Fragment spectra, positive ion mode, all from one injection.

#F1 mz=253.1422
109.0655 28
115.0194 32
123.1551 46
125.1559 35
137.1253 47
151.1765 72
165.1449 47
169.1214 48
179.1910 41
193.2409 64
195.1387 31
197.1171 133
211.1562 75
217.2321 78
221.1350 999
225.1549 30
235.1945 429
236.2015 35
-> Composition C14H21O4+; not identified further. This scan alone may not settle the call. Much of the strong signal is not assigned to this ion. Elutes at 11.2 min.

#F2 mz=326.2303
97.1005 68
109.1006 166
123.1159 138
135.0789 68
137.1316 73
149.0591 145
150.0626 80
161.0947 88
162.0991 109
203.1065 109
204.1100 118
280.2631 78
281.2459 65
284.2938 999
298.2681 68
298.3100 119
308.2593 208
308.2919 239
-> Low-mass fragments fit 137.1316 C10H17+, 123.1159 C9H15+, 109.1006 C8H13+, 97.1005 C7H13+. Elutes at 11.3 min.

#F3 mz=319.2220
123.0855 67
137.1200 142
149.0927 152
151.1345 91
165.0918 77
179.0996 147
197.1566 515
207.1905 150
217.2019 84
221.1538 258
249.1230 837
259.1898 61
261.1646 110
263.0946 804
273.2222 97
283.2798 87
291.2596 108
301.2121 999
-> Best ion formula, uncertain: C18H32NaO3+. This scan alone may not settle the call. Much of the strong signal is not assigned to this ion. Elutes at 11.4 min.

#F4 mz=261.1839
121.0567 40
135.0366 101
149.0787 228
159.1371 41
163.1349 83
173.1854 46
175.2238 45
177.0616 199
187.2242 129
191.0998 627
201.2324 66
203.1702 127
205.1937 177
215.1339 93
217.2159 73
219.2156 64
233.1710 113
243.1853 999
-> Composition C17H25O2+; not identified further. This scan alone may not settle the call. Much of the strong signal is not assigned to this ion. Elutes at 11.5 min.

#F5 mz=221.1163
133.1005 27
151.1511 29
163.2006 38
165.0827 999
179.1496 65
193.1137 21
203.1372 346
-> Composition C13H17O3+; not identified further. This scan alone may not settle the call. Much of the strong signal is not assigned to this ion. Elutes at 11.5 min.

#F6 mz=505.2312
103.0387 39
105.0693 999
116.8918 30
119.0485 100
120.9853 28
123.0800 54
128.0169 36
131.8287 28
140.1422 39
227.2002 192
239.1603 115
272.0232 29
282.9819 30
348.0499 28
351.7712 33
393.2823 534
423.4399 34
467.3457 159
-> Low-mass fragments fit 123.0800 C8H11O+, 105.0693 C8H9+. Elutes at 11.6 min.

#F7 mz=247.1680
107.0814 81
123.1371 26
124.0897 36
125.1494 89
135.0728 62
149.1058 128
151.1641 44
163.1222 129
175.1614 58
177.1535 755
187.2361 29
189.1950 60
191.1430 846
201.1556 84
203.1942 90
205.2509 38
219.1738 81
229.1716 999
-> Composition C16H23O2+; not identified further. This scan alone may not settle the call. Much of the strong signal is not assigned to this ion. Elutes at 11.6 min.

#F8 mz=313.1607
91.0537 74 C7H7+
99.0911 24
107.0487 49 C7H7O+
113.0568 724 C4H10NaO2+
135.0801 270 C9H11O+ loss of C5H15NaO5
149.0229 54
149.0593 156 C9H9O2+ loss of C5H17NaO4
163.0750 36
163.1112 144 C11H15O+ loss of C3H11NaO5
191.1061 629 C12H15O2+ loss of C2H11NaO4
201.0363 999 C6H10NaO6+ loss of C8H16
213.1092 560 C9H18NaO4+ loss of C5H8O2
257.0987 778 C10H18NaO6+ loss of C4H8
270.2781 28
277.2153 24
284.2939 244
285.2976 117
313.1595 221 precursor
-> Ion C14H26NaO6+, likely [M+Na]+ of C14H26O6; structure open. Elutes at 11.6 min.
Candidates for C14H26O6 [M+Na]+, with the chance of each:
CC(C)(C)OC(=O)OCCCCOC(=O)OC(C)(C)C (in silico), p=0.14
other, p=0.86

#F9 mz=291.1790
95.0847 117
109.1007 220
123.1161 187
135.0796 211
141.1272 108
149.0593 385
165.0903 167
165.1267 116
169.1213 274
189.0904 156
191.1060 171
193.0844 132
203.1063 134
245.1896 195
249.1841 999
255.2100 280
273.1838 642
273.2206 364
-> Best ion formula, uncertain: C14H27O6+. This spectrum alone may not be enough to confirm it. Elutes at 11.8 min.

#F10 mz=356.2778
109.0999 132 C8H13+
121.0642 999 C8H9O+
133.0852 129
139.0745 152 C8H11O2+
149.0592 689 C9H9O2+
150.0625 529
165.0905 899 C10H13O2+ loss of C10H25NO2
177.0909 163 C11H13O2+ loss of C9H25NO2
178.0938 180
190.1309 119
191.1053 126 C12H15O2+ loss of C8H23NO2
205.1217 173
206.1253 235
227.1270 636 C12H19O4+ loss of C8H19N
233.1164 254
234.1199 415
310.1888 113
320.2527 361
-> Ion C20H38NO4+, likely [M+NH4]+ of C20H34O4; structure open. Elutes at 11.8 min.
Candidates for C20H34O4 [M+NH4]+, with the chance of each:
CC(C)(C)CC(C)(C)c1ccc(OCCOCCOCCO)cc1, p=0.26
2-[2-(2-octoxyethoxy)ethoxy]ethoxybenzene, CCCCCCCCOCCOCCOCCOc1ccccc1, p=0.05
other, p=0.69

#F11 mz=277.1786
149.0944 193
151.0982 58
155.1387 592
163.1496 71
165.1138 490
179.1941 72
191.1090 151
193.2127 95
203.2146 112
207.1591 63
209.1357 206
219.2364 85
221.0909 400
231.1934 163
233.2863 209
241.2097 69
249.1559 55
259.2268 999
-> Composition C17H25O3+; not identified further. This scan alone may not settle the call. Much of the strong signal is not assigned to this ion. Elutes at 11.9 min.

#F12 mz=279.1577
95.0850 25
109.1008 37
121.1006 31
123.1165 27
137.0956 36
149.0229 999 C8H5O3+ loss of C8H18O
151.1111 23
151.1477 28
223.1320 23
261.2201 53
-> Ion C16H23O4+, likely [M+H]+ of C16H22O4; structure open. Elutes at 12.0 min.
Candidates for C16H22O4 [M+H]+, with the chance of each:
Dibutyl phthalate, CCCCOC(=O)c1ccccc1C(=O)OCCCC, p=0.30
Diisobutyl phthalate, CC(C)COC(=O)c1ccccc1C(=O)OCC(C)C, p=0.07
MEHP, CCCCC(CC)COC(=O)c1ccccc1C(=O)O, p=0.05
other, p=0.58

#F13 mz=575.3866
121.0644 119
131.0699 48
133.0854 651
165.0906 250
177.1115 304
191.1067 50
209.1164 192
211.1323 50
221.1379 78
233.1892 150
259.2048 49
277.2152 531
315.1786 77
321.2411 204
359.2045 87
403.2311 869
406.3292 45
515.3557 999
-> Ranked ion formulas (unconfirmed): C29H55N2O9+ (score 0.18, explains 100%). Low-mass fragments fit 165.0906 C10H13O2+, 133.0854 C6H13O3+, 121.0644 C8H9O+. Elutes at 12.2 min.

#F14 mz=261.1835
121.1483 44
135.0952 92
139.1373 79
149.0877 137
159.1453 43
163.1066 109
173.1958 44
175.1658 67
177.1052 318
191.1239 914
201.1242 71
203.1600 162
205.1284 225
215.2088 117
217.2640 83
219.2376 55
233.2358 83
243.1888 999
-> Composition C17H25O2+; not identified further. This scan alone may not settle the call. Much of the strong signal is not assigned to this ion. Elutes at 12.5 min.

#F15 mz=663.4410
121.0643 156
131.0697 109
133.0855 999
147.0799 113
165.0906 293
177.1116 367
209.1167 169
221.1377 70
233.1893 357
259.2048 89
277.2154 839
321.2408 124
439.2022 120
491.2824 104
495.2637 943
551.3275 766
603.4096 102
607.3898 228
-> Low-mass fragments fit 165.0906 C10H13O2+, 133.0855 C6H13O3+, 131.0697 C6H11O3+, 121.0643 C8H9O+. Elutes at 12.5 min.

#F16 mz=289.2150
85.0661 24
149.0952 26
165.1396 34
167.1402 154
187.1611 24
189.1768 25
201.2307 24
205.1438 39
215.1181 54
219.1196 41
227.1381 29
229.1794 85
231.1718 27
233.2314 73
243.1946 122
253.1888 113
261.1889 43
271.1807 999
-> Composition C19H29O2+; not identified further. This scan alone may not settle the call. Much of the strong signal is not assigned to this ion. Elutes at 12.6 min.

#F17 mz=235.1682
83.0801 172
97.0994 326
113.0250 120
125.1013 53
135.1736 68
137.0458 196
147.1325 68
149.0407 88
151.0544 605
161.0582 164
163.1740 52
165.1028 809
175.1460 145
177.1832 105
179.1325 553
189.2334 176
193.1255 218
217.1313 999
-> Best ion formula, uncertain: C15H23O2+. This scan alone may not settle the call. Much of the strong signal is not assigned to this ion. Elutes at 12.7 min.

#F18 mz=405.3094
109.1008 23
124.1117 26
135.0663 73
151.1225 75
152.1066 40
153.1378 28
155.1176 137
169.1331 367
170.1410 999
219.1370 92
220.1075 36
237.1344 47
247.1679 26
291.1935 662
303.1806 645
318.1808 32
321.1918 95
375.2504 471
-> Low-mass fragments fit 169.1331 C9H17N2O+, 155.1176 C8H15N2O+, 151.1225 C9H15N2+, 135.0663 C6H7N4+. Elutes at 12.8 min.

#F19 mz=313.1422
91.0537 108 C7H7+
107.0486 47 C7H7O+
135.0802 356 C9H11O+ loss of C10H10O3
149.0230 92 C8H5O3+ loss of C11H16O
149.0594 229 C9H9O2+ loss of C10H12O2
149.0956 42 C10H13O+ loss of C9H8O3
163.0746 32
163.1115 126 C11H15O+ loss of C8H6O3
191.1062 999 C12H15O2+ loss of C7H6O2
215.1425 25
270.2790 35
284.2943 318
285.2974 132
295.1685 39
313.1419 100 precursor
-> Ion C19H21O4+, likely [M+H]+ of C19H20O4; structure open. Elutes at 12.8 min.

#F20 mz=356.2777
121.0643 334 C8H9O+
121.0881 38
123.1166 42 C9H15+
133.0852 143
139.0745 60 C8H11O2+
147.0799 39
149.0593 116 C9H9O2+
150.0632 60
165.0905 512 C10H13O2+ loss of C10H25NO2
209.1158 32
219.1338 42
227.1270 999 C12H19O4+ loss of C8H19N
231.0759 37
232.0802 37
233.1167 69
234.1202 68
320.2535 162
338.3029 75
-> Tentatively CC(C)(C)CC(C)(C)c1ccc(OCCOCCOCCO)cc1 (C20H34O4, [M+NH4]+). Elutes at 12.9 min.
Candidates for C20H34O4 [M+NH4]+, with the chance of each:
CC(C)(C)CC(C)(C)c1ccc(OCCOCCOCCO)cc1, p=0.50
CCCCCC(C)(C)c1ccc(OCCOCCOCCO)cc1, p=0.06
other, p=0.44

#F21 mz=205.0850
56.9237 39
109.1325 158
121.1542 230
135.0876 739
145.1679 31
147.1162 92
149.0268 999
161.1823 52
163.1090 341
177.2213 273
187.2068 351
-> Best ion formula, uncertain: C12H13O3+. This scan alone may not settle the call. Much of the strong signal is not assigned to this ion. Elutes at 13.0 min.

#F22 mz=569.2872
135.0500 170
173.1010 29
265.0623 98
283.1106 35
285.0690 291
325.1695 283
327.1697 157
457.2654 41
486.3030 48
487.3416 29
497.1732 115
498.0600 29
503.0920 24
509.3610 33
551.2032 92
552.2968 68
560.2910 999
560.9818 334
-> Best ion formula, uncertain: C36H41O6+. This scan alone may not settle the call. Much of the strong signal is not assigned to this ion. Elutes at 13.0 min.

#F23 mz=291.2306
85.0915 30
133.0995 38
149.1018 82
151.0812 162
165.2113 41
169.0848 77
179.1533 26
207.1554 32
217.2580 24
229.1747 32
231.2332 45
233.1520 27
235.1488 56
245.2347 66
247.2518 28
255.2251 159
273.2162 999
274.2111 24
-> Ion C19H31O2+, likely [M+H]+ of C19H30O2; structure open. Elutes at 13.1 min.

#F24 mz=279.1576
95.0849 29
109.1006 30
121.1006 32
123.1164 37
135.1164 24
137.0956 41 C9H13O+ loss of C7H10O3
137.1321 22
149.0230 999 C8H5O3+ loss of C8H18O
149.1329 23
153.0904 22
167.1063 24
195.1376 21
221.1898 21
223.1692 20
243.2105 26
261.2209 89
-> Ion C16H23O4+, likely [M+H]+ of C16H22O4; structure open. Elutes at 13.1 min.
Candidates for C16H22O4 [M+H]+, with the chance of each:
Dibutyl phthalate, CCCCOC(=O)c1ccccc1C(=O)OCCCC, p=0.19
Diisobutyl phthalate, CC(C)COC(=O)c1ccccc1C(=O)OCC(C)C, p=0.09
Octyl hydrogen phthalate, CCCCCCCCOC(=O)c1ccccc1C(=O)O, p=0.08
MEHP, CCCCC(CC)COC(=O)c1ccccc1C(=O)O, p=0.08
di-sec-butyl phthalate, CCC(C)OC(=O)c1ccccc1C(=O)OC(C)CC, p=0.03
other, p=0.53

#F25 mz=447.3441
91.0537 999 C7H7+
105.0330 228 C7H5O+
111.0435 31
121.0643 177 C8H9O+
129.0697 28
133.0858 40
149.0224 60 C8H5O3+
149.0595 85 C9H9O2+
149.0954 49 C10H13O+
165.0905 38
177.0901 108 C11H13O2+
195.1009 78 C11H15O3+
204.9573 34
222.9668 31
227.2002 107 C14H27O2+
228.2033 58
389.3020 30
447.3434 190 precursor
-> Best ion formula, uncertain: C28H47O4+. Elutes at 13.2 min.

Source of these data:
Source: Homo sapiens
Instrument: LTQ Orbitrap Velos
Preparation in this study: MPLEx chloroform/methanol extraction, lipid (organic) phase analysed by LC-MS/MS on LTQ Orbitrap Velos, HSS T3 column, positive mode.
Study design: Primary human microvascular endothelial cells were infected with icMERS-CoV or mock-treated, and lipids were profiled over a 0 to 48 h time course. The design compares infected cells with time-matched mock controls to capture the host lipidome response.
Run details: treatment: icMERS-CoV infection; material: primary human microvascular endothelial cells; time: 24 h; method: lipidomics, positive mode, HSS T3 column, LTQ Orbitrap Velos; extract: MPLEx chloroform phase (lipids)
Data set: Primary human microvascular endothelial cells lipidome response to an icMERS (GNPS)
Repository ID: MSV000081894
